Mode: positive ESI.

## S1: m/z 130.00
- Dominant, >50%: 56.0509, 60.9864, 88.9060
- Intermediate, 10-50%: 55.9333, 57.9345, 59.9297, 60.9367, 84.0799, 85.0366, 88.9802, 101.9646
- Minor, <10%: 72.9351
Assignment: Likely inorganic or metal-containing ion. This scan alone may not settle the call. Estimated probability 0.78. Retention 19.4 min.

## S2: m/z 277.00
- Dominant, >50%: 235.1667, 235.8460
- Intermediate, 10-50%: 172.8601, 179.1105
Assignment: Likely inorganic or metal-containing ion. This scan alone may not settle the call. Estimated probability 0.78. Retention 19.4 min.

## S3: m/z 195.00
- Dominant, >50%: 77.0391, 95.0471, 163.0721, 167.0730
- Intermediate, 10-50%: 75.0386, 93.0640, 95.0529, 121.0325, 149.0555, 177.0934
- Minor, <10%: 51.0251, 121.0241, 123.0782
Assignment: Likely inorganic or metal-containing ion. This scan alone may not settle the call. Estimated probability 0.78. Retention 19.4 min.

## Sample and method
Organism: Mus musculus
Mass spectrometer: ABI Sciex 5600 TripleTOF
Preparation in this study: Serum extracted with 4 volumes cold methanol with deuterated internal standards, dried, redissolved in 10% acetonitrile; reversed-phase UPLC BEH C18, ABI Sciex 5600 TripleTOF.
Treatment: none (chow diet)
Genotype: Ahr heterozygous (Ahr+/-)
Material: serum
Run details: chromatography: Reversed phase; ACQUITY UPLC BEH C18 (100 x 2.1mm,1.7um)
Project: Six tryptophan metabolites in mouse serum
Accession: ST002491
